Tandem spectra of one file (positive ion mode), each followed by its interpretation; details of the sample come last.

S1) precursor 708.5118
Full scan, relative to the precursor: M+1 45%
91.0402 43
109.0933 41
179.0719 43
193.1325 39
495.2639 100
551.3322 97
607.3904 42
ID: Ion formula probably C49H67NNaO+. This scan alone may not settle the call. Eluted at 22.2 min. CE 30.

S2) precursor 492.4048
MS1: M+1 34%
60.0807 2
88.1119 1
102.1276 100 C6H16N+
103.1308 2
ID: Ion formula probably C30H54NO4+. Confidence 0.70. Eluted at 22.2 min. CE 30.

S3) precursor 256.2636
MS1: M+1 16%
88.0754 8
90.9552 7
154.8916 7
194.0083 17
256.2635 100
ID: Ion formula probably C16H34NO+. This scan alone may not settle the call. Eluted at 22.2 min. CE 30.

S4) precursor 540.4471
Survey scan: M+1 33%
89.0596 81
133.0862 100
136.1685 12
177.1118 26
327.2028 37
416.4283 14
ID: [M+NH4]+ of C28H58O8; a weak lead is CCCCCCCCCCCCCCOCCOCCOCCOCCOCCOCCOCCO or something close to it. Likely class: Organooxygen compounds. Confidence 0.60. Eluted at 22.2 min. CE 30.
Candidates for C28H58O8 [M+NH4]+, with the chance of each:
- CCCCCCCCCCCCCCOCCOCCOCCOCCOCCOCCOCCO 0.60
- not listed 0.40

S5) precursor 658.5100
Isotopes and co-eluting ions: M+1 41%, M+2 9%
87.0439 8 C4H7O2+
88.1118 2
89.0596 92 C4H9O2+
102.1274 2
107.0701 2
117.0906 2
131.0700 4
133.0858 100 C6H13O3+
149.1170 2
175.0953 2
177.1120 28 C8H17O4+
221.1380 4
415.2498 2
459.2804 10 C20H43O11+
ID: Likely formula C33H68O11 ([M+NH4]+, ion C33H72NO11+). Likely class: Organooxygen compounds. Confidence 0.78. Eluted at 22.3 min. CE 30.
Candidates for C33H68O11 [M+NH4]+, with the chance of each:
- C13-Alcohol-10-ethoxylate, CCCCCCCCCCCCCOCCOCCOCCOCCOCCOCCOCCOCCOCCOCCO 0.23
- CCCCCCCCCCCC(C)OCCOCCOCCOCCOCCOCCOCCOCCOCCOCCO 0.20
- CC(C)CCCCCCCCCCOCCOCCOCCOCCOCCOCCOCCOCCOCCOCCO 0.05
- not listed 0.52

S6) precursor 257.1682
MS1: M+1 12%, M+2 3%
59.0604 8 C2H7N2+
142.1844 9
175.0897 9 C7H15N2OS+ (loss of C6H10)
257.1677 100 precursor
ID: Ion formula probably C13H25N2OS+. This scan alone may not settle the call. Confidence 0.70. Eluted at 22.3 min. CE 30.

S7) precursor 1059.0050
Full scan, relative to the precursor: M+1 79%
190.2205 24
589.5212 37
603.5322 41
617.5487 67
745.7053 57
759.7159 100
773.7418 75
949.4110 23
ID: Composition C68H132NO6+; not identified further. Eluted at 22.3 min. CE 30.

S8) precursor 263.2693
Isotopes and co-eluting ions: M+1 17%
53.0003 4
57.9006 4
132.1382 100 C7H18NO+
146.1542 16 C8H20NO+
ID: Ion formula probably C14H35N2O2+. This scan alone may not settle the call. Confidence 0.73. Eluted at 22.3 min. CE 30.

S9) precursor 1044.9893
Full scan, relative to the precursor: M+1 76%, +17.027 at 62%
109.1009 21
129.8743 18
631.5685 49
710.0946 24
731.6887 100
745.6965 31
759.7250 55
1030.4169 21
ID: Ion formula probably C67H130NO6+. This scan alone may not settle the call. Eluted at 22.3 min. CE 30.

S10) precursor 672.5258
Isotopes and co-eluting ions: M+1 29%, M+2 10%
89.0597 70 C4H9O2+
133.0861 100 C6H13O3+
202.1664 19
232.1043 18
279.1314 19
459.2823 23
501.5333 19
ID: Likely formula C34H70O11 ([M+NH4]+, ion C34H74NO11+). This scan alone may not settle the call. Confidence 0.78. Eluted at 22.3 min. CE 30.
Candidates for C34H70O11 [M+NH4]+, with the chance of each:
- CCCCCCCCCCCCCCOCCOCCOCCOCCOCCOCCOCCOCCOCCOCCO 0.32
- not listed 0.68

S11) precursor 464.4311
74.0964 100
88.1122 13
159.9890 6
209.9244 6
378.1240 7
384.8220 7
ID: Low-mass fragments fit 88.1122 C5H14N+, 74.0964 C4H12N+. The spectrum may be mixed. Eluted at 22.3 min. CE 30.

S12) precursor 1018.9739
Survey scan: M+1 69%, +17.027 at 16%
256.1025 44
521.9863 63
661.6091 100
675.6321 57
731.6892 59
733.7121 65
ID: Ion formula probably C65H128NO6+. Eluted at 22.3 min. CE 30.

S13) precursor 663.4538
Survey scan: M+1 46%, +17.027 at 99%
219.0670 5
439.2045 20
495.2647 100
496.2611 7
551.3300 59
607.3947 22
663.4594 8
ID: [M+H]+ of C42H63O4P, probably Tris(2,4-di-tert-butylphenyl)phosphate, CC(C)(C)c1ccc(OP(=O)(Oc2ccc(C(C)(C)C)cc2C(C)(C)C)Oc2ccc(C(C)(C)C)cc2C(C)(C)C)c(C(C)(C)C)c1. Eluted at 22.3 min. CE 30.

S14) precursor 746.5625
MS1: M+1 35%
89.0596 79 C4H9O2+
133.0855 100 C6H13O3+
177.1111 36 C8H17O4+
204.8498 17
267.2067 17
341.0537 18
ID: Likely formula C37H76O13 ([M+NH4]+, ion C37H80NO13+). Confidence 0.85. Eluted at 22.3 min. CE 30.
Candidates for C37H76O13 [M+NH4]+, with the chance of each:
- CCCCCCCCCCCCCOCCOCCOCCOCCOCCOCCOCCOCCOCCOCCOCCOCCO 0.46
- CC(C)CCCCCCCCCCOCCOCCOCCOCCOCCOCCOCCOCCOCCOCCOCCOCCO 0.04
- not listed 0.50

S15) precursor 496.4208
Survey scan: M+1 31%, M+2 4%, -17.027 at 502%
89.0595 86
133.0855 100
177.1119 38
183.9299 14
212.9644 16
214.2168 15 C13H28NO+
283.1749 37 C12H27O7+
ID: Likely formula C26H54O7 ([M+NH4]+, ion C26H58NO7+). Confidence 0.89. Eluted at 22.3 min. CE 30.
Candidates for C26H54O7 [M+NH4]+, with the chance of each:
- 3,6,9,12,15,18-Hexaoxadotriacontan-1-ol, CCCCCCCCCCCCCCOCCOCCOCCOCCOCCOCCO 0.30
- CCCCCCCCCCCCC(C)OCCOCCOCCOCCOCCOCCO (in silico) 0.07
- not listed 0.63

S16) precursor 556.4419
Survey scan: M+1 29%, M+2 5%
89.0595 100 C4H9O2+
133.0854 97 C6H13O3+
177.1126 27 C8H17O4+
190.9066 11
222.9804 11
371.2296 14
ID: [M+NH4]+ of C28H58O9; probably Octaethylene glycol monododecyl ether, CCCCCCCCCCCCOCCOCCOCCOCCOCCOCCOCCOCCO or a near isomer. Confidence 0.74. Eluted at 22.3 min. CE 30.
Candidates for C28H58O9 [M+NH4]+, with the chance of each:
- Octaethylene glycol monododecyl ether, CCCCCCCCCCCCOCCOCCOCCOCCOCCOCCOCCOCCO 0.74
- not listed 0.26

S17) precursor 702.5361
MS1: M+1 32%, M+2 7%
89.0595 100 C4H9O2+
133.0856 91 C6H13O3+
133.1543 11
177.1119 23 C8H17O4+
187.8961 13
403.0947 14
437.4283 13
456.8087 12
604.5078 13
ID: Likely formula C35H72O12 ([M+NH4]+, ion C35H76NO12+). Confidence 0.79. Eluted at 22.3 min. CE 30.
Candidates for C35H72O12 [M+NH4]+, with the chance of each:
- CCCCCCCCCCCCCOCCOCCOCCOCCOCCOCCOCCOCCOCCOCCOCCO 0.49
- CC(C)CCCCCCCCCCOCCOCCOCCOCCOCCOCCOCCOCCOCCOCCOCCO 0.03
- not listed 0.48

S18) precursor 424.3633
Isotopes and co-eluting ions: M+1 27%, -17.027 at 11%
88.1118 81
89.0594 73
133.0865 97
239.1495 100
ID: Composition C22H50NO6+; not identified further. Likely class: Organooxygen compounds. Confidence 0.98. Eluted at 22.3 min. CE 30.

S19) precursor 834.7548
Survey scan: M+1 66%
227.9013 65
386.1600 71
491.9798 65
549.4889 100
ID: Ion formula probably C52H100NO6+. Eluted at 22.3 min. CE 30.

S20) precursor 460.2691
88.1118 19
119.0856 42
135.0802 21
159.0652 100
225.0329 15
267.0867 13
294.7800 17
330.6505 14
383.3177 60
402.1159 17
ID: Low-mass fragments fit 159.0652 C7H11O4+, 135.0802 C9H11O+, 119.0856 C9H11+, 88.1118 C5H14N+. The spectrum may be mixed. Eluted at 22.3 min. CE 30.

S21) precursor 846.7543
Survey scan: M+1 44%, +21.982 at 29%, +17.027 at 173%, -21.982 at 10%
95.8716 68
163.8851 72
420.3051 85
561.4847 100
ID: Composition C53H100NO6+; not identified further. Eluted at 22.3 min. CE 30.

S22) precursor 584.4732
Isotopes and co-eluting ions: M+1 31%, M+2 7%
89.0594 100 C4H9O2+
133.0859 82 C6H13O3+
177.1126 28 C8H17O4+
351.9950 13
ID: [M+NH4]+ of C30H62O9; a weak lead is CCCCCCCCCCCCCCOCCOCCOCCOCCOCCOCCOCCOCCO or something close to it. Likely class: Organooxygen compounds. Confidence 0.60. Eluted at 22.3 min. CE 30.
Candidates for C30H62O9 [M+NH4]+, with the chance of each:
- CCCCCCCCCCCCCCOCCOCCOCCOCCOCCOCCOCCOCCO 0.60
- not listed 0.40

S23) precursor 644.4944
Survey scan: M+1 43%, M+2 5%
72.9939 11
89.0596 100 C4H9O2+
133.0856 73 C6H13O3+
177.1129 27
325.2132 12
ID: [M+NH4]+ of C32H66O11; a weak lead is CCCCCCCCCCCCOCCOCCOCCOCCOCCOCCOCCOCCOCCOCCO or something close to it. Confidence 0.52. Eluted at 22.3 min. CE 30.
Candidates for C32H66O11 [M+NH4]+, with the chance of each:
- CCCCCCCCCCCCOCCOCCOCCOCCOCCOCCOCCOCCOCCOCCO 0.52
- CCCCCCCOCCOCCOCCOCCOCCOCCOCCOCCOCCOCCOCCCCC 0.07
- not listed 0.41

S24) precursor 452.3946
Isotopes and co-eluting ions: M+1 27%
57.0136 40
89.0597 100
100.9025 30
133.0859 98
167.9767 32
226.1548 34
239.1490 90 C10H23O6+
ID: [M+NH4]+ of C24H50O6; a weak lead is CCCCCCCCCCCCCCOCCOCCOCCOCCOCCO or something close to it. Confidence 0.52. Eluted at 22.3 min. CE 30.
Candidates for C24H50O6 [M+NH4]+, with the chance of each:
- CCCCCCCCCCCCCCOCCOCCOCCOCCOCCO 0.52
- not listed 0.48

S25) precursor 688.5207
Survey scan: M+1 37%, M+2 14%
89.0596 100 C4H9O2+
133.0860 80 C6H13O3+
322.0042 20
428.8568 21
560.8936 21
583.8873 21
ID: Ion formula probably C34H74NO12+. Confidence 0.69. Eluted at 22.3 min. CE 30.
Candidates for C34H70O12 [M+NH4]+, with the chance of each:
- CCCCCCCCCCCCOCCOCCOCCOCCOCCOCCOCCOCCOCCOCCOCCO 0.16
- CCCCCCCOCCOCCOCCOCCOCCOCCOCCOCCOCCOCCOCCOCCCCC 0.03
- not listed 0.81

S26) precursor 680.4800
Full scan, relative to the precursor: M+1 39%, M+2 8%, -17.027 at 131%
209.1450 47
356.8851 61
495.2685 60
551.3289 100 C34H48O4P+
ID: [M+NH4]+ of C42H63O4P; a weak lead is Tris(2,4-di-tert-butylphenyl)phosphate, CC(C)(C)c1ccc(OP(=O)(Oc2ccc(C(C)(C)C)cc2C(C)(C)C)Oc2ccc(C(C)(C)C)cc2C(C)(C)C)c(C(C)(C)C)c1 or something close to it. This scan alone may not settle the call. Confidence 0.67. Eluted at 22.3 min. CE 30.
Candidates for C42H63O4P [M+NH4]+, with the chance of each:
- Tris(2,4-di-tert-butylphenyl)phosphate, CC(C)(C)c1ccc(OP(=O)(Oc2ccc(C(C)(C)C)cc2C(C)(C)C)Oc2ccc(C(C)(C)C)cc2C(C)(C)C)c(C(C)(C)C)c1 0.28
- tris(2,5-ditert-butylphenyl) phosphate, CC(C)(C)c1ccc(C(C)(C)C)c(OP(=O)(Oc2cc(C(C)(C)C)ccc2C(C)(C)C)Oc2cc(C(C)(C)C)ccc2C(C)(C)C)c1 0.03
- not listed 0.69

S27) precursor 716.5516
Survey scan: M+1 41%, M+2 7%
89.0598 100 C4H9O2+
133.0866 94 C6H13O3+
148.0572 21
177.1126 31 C8H17O4+
609.8996 23
ID: Likely formula C36H74O12 ([M+NH4]+, ion C36H78NO12+). Confidence 0.72. Eluted at 22.3 min. CE 30.

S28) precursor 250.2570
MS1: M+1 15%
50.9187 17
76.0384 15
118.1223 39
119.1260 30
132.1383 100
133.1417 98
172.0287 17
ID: Not annotated. Eluted at 22.3 min. CE 30.

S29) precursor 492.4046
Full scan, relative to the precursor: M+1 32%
60.0807 2
102.1276 100 C6H16N+
103.1312 2
ID: Ion formula probably C30H54NO4+. Confidence 0.72. Eluted at 22.3 min. CE 30.

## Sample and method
Organism or sample type: Caenorhabditis elegans
Mass spectrometer: Thermo Orbitrap ID-X Tribrid
Study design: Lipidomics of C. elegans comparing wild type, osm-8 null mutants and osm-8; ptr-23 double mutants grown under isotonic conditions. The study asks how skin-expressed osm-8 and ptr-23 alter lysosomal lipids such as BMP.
Sample metadata: time: day 1 adult; medium: NGM plates with OP50, 51 mM NaCl; material: whole worms (day 1 adults); method: positive mode lipidomics, C18; genotype: osm-8(dr170) ptr-23(dr180) double mutant
Study: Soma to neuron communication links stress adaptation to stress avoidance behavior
